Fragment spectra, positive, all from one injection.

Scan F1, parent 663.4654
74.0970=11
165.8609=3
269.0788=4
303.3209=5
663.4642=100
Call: Ion formula C33H68NaO11+; adduct and structure open. This ion alone may not settle the call. Retention time: 10.7 min.

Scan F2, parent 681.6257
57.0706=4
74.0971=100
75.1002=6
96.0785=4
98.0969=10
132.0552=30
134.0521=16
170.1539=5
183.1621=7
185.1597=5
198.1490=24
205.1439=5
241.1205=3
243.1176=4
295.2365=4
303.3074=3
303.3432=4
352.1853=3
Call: Fragments with one fitting formula: 98.0969 C6H12N+, 74.0971 C4H12N+. Retention time: 11.2 min.

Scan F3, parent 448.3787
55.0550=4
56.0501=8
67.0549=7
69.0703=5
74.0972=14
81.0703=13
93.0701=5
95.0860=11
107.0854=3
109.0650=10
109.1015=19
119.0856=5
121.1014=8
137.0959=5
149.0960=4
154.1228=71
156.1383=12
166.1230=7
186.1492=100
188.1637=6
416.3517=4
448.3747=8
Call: Tentative composition C28H50NO3+. Retention time: 11.2 min.
Peaks:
  56.0501 C3H6N+
  67.0549 C5H7+
  69.0703 C5H9+
  74.0972 C4H12N+
  81.0703 C6H9+
  93.0701 C7H9+
  95.0860 C7H11+
  109.0650 C7H9O+
  109.1015 C8H13+
  119.0856 C9H11+
  121.1014 C9H13+
  137.0959 C9H13O+
  154.1228 C9H16NO+
  156.1383 C9H18NO+
  166.1230 C10H16NO+
  186.1492 C10H20NO2+
  448.3747 precursor

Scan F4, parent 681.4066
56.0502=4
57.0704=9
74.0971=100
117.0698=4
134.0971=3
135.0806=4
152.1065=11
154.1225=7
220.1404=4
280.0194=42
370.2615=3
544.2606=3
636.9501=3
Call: Fragments with one fitting formula: 74.0971 C4H12N+, 57.0704 C4H9+. Retention time: 12.0 min.

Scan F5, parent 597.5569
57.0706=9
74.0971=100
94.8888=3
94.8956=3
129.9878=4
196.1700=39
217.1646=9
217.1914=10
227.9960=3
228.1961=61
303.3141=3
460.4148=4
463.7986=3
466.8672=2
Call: Tentative formulas, best first: C36H73N2O4+ (score 0.84, explains 57%). Top candidate: [M+H]+ of C36H72N2O4. If C36H73N2O4+: assigned ions: 228.1961 C13H26NO2+, 217.1914 C11H25N2O2+, 196.1700 C12H22NO+, 74.0971 C4H12N+, 57.0706 C4H9+. Retention time: 12.2 min.

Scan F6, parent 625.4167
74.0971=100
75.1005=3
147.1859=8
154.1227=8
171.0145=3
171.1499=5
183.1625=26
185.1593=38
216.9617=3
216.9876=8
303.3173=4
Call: Fragments with one fitting formula: 171.1499 C9H19N2O+, 154.1227 C9H16NO+, 74.0971 C4H12N+. Retention time: 11.2 min.

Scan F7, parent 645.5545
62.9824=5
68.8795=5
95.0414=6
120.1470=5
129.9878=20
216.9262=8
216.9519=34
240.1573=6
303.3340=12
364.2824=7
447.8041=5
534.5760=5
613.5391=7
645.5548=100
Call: Reads as inorganic or metal-containing ion. Retention time: 12.9 min.

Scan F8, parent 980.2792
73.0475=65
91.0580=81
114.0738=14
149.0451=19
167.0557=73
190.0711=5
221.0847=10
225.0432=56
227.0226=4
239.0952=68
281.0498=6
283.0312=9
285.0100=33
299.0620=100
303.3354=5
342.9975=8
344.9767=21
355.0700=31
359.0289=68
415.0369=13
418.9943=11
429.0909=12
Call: Reads as siloxane background ion. Retention time: 12.1 min.

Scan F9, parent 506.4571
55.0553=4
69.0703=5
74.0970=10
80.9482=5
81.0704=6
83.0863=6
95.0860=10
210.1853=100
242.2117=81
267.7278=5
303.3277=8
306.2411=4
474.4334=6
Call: C32H60NO3+; most likely C32H59NO3 as [M+H]+. No structure assigned. Likely class: Fatty Acyls. Retention time: 12.5 min.
Peaks:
  55.0553 C4H7+
  69.0703 C5H9+
  74.0970 C4H12N+
  81.0704 C6H9+
  83.0863 C6H11+
  95.0860 C7H11+
  210.1853 C13H24NO+
  242.2117 C14H28NO2+
  474.4334 C31H56NO2+

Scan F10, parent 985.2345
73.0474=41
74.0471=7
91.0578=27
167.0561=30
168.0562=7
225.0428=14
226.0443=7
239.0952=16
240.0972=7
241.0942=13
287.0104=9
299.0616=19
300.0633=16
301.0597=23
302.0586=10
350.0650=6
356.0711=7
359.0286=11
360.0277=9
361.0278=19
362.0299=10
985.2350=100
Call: Fragments with one fitting formula: 168.0562 C10H6N3+. Retention time: 12.0 min.

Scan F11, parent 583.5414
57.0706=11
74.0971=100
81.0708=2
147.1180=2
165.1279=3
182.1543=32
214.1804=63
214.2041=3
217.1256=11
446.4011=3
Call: Tentative formulas, best first: C35H71N2O4+ (score 0.81, explains 60%). Top candidate: [M+H]+ of C35H70N2O4. If C35H71N2O4+: peaks explained: 214.1804 C12H24NO2+, 182.1543 C11H20NO+, 74.0971 C4H12N+, 57.0706 C4H9+. Retention time: 11.9 min.

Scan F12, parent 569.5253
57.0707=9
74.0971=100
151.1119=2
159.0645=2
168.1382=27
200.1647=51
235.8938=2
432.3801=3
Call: Tentative formulas, best first: C34H69N2O4+ (score 0.81, explains 56%). If C34H69N2O4+: assigned ions: 200.1647 C11H22NO2+, 168.1382 C10H18NO+, 74.0971 C4H12N+, 57.0707 C4H9+. Retention time: 11.7 min.

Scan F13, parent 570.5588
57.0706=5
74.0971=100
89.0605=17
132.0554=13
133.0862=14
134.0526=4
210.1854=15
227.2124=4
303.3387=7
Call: Fragments with one fitting formula: 133.0862 C6H13O3+, 89.0605 C4H9O2+, 74.0971 C4H12N+. Commonly read as 89.0605 (polyethylene glycol unit), though other structures fit. Retention time: 11.5 min.

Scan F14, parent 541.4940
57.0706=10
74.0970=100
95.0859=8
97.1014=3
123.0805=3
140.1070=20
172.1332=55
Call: Tentative formulas, best first: C32H65N2O4+ (score 0.81, explains 56%). Top candidate: [M+H]+ of C32H64N2O4. If C32H65N2O4+: fragments: 172.1332 C9H18NO2+, 140.1070 C8H14NO+, 95.0859 C7H11+, 74.0970 C4H12N+, 57.0706 C4H9+. Retention time: 11.4 min.

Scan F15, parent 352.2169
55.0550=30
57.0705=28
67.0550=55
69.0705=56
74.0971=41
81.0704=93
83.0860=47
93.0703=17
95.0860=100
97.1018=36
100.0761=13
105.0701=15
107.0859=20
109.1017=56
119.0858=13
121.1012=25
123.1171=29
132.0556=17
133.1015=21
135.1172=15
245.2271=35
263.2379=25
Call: Fragments with one fitting formula: 135.1172 C10H15+, 133.1015 C10H13+, 132.0556 C7H6N3+, 123.1171 C9H15+, 121.1012 C9H13+, 119.0858 C9H11+, 109.1017 C8H13+, 107.0859 C8H11+, 105.0701 C8H9+, 100.0761 C5H10NO+, 97.1018 C7H13+, 95.0860 C7H11+, 93.0703 C7H9+, 83.0860 C6H11+, 81.0704 C6H9+, 74.0971 C4H12N+, 69.0705 C5H9+, 57.0705 C4H9+. Retention time: 10.8 min.

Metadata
Source given for the study: environmental samples
Acquired on: Q Exactive HF
Preparation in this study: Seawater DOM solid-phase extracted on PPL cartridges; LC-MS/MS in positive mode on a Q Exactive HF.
Sample: extract: PPL solid-phase extraction; material: seawater dissolved organic matter; setting: incubation experiment E2; method: LC-MS/MS positive mode, Q Exactive HF
Dataset: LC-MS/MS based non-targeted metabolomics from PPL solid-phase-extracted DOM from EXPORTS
